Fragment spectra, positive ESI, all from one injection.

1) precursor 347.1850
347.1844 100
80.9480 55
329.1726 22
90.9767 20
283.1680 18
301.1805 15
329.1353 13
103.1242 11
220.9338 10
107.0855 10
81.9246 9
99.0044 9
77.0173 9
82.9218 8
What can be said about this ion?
Ion formula C20H27O5+; adduct and structure open. Retention 6.9 min.

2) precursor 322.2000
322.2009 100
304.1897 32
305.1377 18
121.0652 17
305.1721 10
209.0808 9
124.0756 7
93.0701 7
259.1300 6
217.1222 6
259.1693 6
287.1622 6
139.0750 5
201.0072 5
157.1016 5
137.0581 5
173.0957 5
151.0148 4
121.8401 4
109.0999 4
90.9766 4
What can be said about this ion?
Ion formula probably C18H28NO4+. Retention 7.0 min.
Peaks: m/z 93.0701 C7H9+; m/z 109.0999 C8H13+; m/z 121.0652 C8H9O+; m/z 124.0756 C7H10NO+; m/z 139.0750 C8H11O2+; m/z 157.1016 C12H13+; m/z 173.0957 C12H13O+; m/z 209.0808 C11H13O4+; m/z 217.1222 C14H17O2+; m/z 259.1693 C17H23O2+; m/z 287.1622 C18H23O3+; m/z 304.1897 C18H26NO3+; m/z 322.2009 precursor

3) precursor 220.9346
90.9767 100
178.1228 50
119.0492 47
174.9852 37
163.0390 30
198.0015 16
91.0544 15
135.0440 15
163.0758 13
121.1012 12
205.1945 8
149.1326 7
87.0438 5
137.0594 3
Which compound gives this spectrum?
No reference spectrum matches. No formula scored well. Retention 7.2 min.

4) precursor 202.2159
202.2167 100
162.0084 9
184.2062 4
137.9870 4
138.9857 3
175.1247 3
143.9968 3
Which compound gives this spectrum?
Ion formula probably C12H28NO+. This scan alone may not settle the call. Retention 7.2 min.

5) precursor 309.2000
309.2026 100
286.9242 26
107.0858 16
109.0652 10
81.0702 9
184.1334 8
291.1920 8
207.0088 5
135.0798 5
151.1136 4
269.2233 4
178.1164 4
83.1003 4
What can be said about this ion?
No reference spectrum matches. No formula scored well. Retention 7.2 min.

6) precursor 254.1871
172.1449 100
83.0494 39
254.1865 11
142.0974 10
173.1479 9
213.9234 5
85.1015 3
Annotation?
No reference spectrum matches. Candidate ion formulas, none certain: C13H24N3O2+ (71% of fragment height). Retention 7.3 min.

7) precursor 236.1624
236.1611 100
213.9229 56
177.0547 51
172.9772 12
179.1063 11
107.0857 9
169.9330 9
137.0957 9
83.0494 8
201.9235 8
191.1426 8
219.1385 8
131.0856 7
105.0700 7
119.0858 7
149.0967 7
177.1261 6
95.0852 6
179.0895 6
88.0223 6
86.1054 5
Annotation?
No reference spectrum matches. No formula scored well. Precursor loses CH3NO to 191.1426. Retention 7.3 min.

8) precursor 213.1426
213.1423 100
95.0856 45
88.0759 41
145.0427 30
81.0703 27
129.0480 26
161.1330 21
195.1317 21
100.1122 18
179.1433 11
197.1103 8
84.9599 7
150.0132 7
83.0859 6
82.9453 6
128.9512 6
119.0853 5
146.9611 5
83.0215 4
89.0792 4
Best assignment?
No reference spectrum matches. No formula scored well. Precursor loses H2O to 195.1317. Retention 7.4 min.

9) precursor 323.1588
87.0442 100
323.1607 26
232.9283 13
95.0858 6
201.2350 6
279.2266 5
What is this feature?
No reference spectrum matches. No formula scored well. Retention 7.7 min.

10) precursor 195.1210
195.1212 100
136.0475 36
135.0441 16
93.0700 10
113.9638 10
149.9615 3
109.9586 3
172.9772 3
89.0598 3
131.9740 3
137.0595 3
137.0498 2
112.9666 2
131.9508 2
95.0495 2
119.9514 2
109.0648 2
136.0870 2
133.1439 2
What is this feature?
Ion formula C11H16NO2+; adduct and structure open. The selected precursor is its M+1 isotope peak. Retention 7.8 min.

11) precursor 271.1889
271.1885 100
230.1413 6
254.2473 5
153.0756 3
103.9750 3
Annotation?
Ion formula probably C13H28NaO4+. This ion alone may not settle the call. Retention 8.0 min.

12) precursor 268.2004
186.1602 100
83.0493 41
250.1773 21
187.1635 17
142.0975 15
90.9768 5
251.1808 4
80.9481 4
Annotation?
Ion formula probably C14H26N3O2+. Retention 8.2 min.
Peaks: m/z 83.0493 C5H7O+; m/z 142.0975 C6H12N3O+; m/z 186.1602 C9H20N3O+

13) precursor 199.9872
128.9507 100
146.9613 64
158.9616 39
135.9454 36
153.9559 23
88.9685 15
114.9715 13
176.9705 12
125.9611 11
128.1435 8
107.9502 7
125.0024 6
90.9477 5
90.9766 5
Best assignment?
Likely inorganic or metal-containing ion. Retention 8.5 min.

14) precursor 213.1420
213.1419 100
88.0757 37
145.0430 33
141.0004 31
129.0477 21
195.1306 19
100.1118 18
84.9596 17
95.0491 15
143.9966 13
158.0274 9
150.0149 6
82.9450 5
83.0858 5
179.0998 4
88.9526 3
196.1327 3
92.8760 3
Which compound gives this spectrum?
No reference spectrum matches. No formula scored well. Precursor loses H2O to 195.1306. Retention 8.5 min.

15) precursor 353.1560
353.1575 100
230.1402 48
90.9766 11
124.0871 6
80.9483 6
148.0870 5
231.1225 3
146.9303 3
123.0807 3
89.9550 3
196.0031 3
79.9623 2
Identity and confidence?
Ion formula probably C16H26NaO7+. This ion alone may not settle the call. Retention 8.6 min.

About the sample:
Source given for the study: environmental samples
Instrument: Q Exactive
Preparation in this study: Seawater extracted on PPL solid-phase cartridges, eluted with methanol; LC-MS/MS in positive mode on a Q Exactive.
Extract: PPL solid-phase extraction
Method: positive mode
Material: seawater dissolved organic matter
Title: Marine DOM Hawaii K-Bay Survey
